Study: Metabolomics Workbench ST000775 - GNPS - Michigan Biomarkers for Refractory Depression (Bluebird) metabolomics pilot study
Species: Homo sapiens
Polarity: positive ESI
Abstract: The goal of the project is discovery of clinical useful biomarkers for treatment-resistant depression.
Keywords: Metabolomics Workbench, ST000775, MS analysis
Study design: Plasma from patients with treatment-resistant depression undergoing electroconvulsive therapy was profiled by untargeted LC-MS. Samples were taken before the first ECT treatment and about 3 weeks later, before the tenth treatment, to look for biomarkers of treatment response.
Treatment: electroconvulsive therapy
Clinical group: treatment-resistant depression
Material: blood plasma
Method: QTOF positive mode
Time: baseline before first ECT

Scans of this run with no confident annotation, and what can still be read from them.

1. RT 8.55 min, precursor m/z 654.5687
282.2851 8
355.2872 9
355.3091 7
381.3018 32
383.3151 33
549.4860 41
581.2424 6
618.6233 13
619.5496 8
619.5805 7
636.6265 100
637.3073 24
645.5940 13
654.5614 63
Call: Best ion formula, uncertain: C39H76NO6+. A better scan would help confirm this.

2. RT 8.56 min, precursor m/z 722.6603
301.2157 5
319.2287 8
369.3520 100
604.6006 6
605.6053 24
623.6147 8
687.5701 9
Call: Tentative formulas, best first: C45H88NO5+ (82% of fragment height). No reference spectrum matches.

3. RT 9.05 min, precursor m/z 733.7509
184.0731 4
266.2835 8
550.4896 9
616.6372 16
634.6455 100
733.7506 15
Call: Tentative formulas, best first: C48H97N2O2+ (28% of fragment height). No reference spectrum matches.

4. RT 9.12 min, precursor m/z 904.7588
184.0744 7
253.0908 19 C9H17O8+
293.2132 15 C18H29O3+
551.5081 15
576.5168 11 C33H70NO6+
577.5166 58 C37H69O4+
603.4666 8 C37H63O6+
605.4777 34 C37H65O6+
606.4854 9
630.4783 11
631.4921 100 C39H67O6+
869.7245 23 C55H97O7+ (loss of H2O + NH3)
887.7116 22
887.7535 9
Call: Best ion formula, uncertain: C55H102NO8+.

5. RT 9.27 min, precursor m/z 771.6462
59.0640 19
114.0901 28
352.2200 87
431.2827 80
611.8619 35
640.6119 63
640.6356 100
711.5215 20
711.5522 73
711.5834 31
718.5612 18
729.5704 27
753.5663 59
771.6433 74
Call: Best ion formula, uncertain: C47H88NaO6+. Another ion of the same compound would help confirm this.

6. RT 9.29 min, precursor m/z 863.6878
549.4868 26
550.4896 42 C37H62N2O+•
563.4660 52 C35H63O5+
564.4675 100 C37H60N2O2+•
565.4771 28 C37H61N2O2+
566.4878 47
575.5016 38
576.5050 77
589.4827 40 C37H65O5+
590.4833 98 C39H62N2O2+•
591.4969 32 C37H67O5+
592.4971 87
618.5203 13 C39H70O5+•
846.7239 47
Call: Best ion formula, uncertain: C54H91N2O6+. Another ion of the same compound would help confirm this.

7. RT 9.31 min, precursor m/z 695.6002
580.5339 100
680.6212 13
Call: Likely inorganic or metal-containing ion.

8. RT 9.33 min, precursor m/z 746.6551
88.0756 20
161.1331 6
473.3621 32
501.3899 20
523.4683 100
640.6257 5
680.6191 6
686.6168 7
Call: Fragments with one fitting formula: 161.1331 C12H17+, 88.0756 C4H10NO+. No formula scored well. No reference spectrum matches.

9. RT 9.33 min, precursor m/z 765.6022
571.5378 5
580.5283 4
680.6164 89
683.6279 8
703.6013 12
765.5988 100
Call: Best ion formula, uncertain: C47H82NaO6+. Another ion of the same compound would help confirm this.

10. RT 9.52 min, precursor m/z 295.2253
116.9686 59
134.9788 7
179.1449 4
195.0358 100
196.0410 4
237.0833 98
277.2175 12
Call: Best ion formula, uncertain: C18H31O3+. This spectrum alone may not be enough to confirm it. Much of the strong signal is not assigned to this ion.

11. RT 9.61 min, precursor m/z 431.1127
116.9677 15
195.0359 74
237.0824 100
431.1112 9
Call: Tentative formulas, best first: C21H18F3N4OS+ (100% of fragment height). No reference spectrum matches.

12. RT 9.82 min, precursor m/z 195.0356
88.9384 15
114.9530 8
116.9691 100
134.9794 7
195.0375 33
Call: Likely inorganic or metal-containing ion.

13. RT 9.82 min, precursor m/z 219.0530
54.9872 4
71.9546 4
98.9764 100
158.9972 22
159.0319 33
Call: Likely metal adduct ion.

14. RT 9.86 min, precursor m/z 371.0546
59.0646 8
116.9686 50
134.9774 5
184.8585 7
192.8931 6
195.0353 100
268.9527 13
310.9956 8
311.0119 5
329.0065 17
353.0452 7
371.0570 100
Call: Likely metal adduct ion.

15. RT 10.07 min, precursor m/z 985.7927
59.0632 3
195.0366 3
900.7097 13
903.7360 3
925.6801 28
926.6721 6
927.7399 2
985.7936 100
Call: Composition C63H105N2O6+; not identified further. Another ion of the same compound would help confirm this.

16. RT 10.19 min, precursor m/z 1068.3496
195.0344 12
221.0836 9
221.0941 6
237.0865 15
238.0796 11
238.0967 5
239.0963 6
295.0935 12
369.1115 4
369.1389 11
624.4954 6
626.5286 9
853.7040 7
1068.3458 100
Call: Likely siloxane background ion. A better scan would help confirm this.

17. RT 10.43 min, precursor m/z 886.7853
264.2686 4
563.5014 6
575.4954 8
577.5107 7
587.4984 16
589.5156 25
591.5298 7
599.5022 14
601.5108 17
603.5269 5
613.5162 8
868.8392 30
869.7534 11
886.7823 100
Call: Composition C56H104NO6+; not identified further.

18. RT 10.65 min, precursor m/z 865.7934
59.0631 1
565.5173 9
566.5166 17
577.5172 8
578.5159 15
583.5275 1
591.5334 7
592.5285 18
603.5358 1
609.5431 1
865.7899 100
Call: No formula scored well. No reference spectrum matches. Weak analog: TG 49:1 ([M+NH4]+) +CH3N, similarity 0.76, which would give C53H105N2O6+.

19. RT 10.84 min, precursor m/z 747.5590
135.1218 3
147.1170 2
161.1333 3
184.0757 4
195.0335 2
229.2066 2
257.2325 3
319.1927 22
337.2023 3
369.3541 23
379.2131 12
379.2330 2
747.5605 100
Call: Fragments with one fitting formula: 161.1333 C12H17+, 147.1170 C11H15+. No formula scored well. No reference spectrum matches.

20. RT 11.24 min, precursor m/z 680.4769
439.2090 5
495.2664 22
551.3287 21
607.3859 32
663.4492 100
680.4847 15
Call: Tentative formulas, best first: C35H72NO7P2+ (85% of fragment height). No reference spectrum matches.

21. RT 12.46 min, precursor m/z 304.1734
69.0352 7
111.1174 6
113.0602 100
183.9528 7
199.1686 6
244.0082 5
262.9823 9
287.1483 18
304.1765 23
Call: Precursor loses NH3 to 287.1483. Tentative formulas, best first: C14H26NO6+ (47% of fragment height). If C14H26NO6+: fragments: 287.1483 C14H23O6+, 199.1686 C12H23O2+, 113.0602 C6H9O2+, 111.1174 C8H15+. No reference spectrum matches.

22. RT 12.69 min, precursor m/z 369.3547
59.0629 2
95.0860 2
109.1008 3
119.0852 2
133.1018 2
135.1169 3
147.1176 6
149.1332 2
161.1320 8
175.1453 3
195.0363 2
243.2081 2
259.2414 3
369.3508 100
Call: Fragments with one fitting formula: 161.1320 C12H17+, 149.1332 C11H17+, 147.1176 C11H15+, 135.1169 C10H15+, 133.1018 C10H13+, 119.0852 C9H11+, 109.1008 C8H13+, 95.0860 C7H11+. No formula scored well. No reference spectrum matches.

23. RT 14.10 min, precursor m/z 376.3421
71.0872 4
95.0865 4 C7H11+
98.9767 4
182.1907 4 C12H24N+ (loss of C9H22O4)
256.9642 85
267.2683 23 C18H35O+ (loss of C3H11NO3)
274.9760 10
314.9899 6
315.9946 40
341.2687 13
341.3051 100 C21H41O3+ (loss of H2O + NH3)
359.3155 62 C21H43O4+ (loss of NH3)
Call: Tentatively the lipid MG 18:0 (C21H42O4, [M+NH4]+).

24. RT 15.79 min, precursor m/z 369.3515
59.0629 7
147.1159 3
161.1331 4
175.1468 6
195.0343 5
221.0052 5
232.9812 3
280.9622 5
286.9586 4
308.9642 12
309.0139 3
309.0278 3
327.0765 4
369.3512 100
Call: Fragments with one fitting formula: 161.1331 C12H17+. No formula scored well. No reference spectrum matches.

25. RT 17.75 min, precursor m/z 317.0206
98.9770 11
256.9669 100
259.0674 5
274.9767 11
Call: Likely inorganic or metal-containing ion.

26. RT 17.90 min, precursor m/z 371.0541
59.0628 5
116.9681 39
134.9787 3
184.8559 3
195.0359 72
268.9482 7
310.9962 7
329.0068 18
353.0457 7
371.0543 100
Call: Likely metal adduct ion.

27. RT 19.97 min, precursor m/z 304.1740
69.0345 7 C4H5O+
98.9751 6
113.0600 100 C6H9O2+ (loss of C8H17NO4)
262.9810 8
287.1507 16 C14H23O6+ (loss of NH3)
304.1743 20 C14H26NO6+ precursor
Call: Tentatively C=C(C)C(=O)OCCOCCOCCOC(=O)C(=C)C or a related isomer (C14H22O6, [M+NH4]+).
Structure candidates for C14H22O6 [M+NH4]+, most likely first: C=C(C)C(=O)OCCOCCOCCOC(=O)C(=C)C (0.47); none of these (0.53)
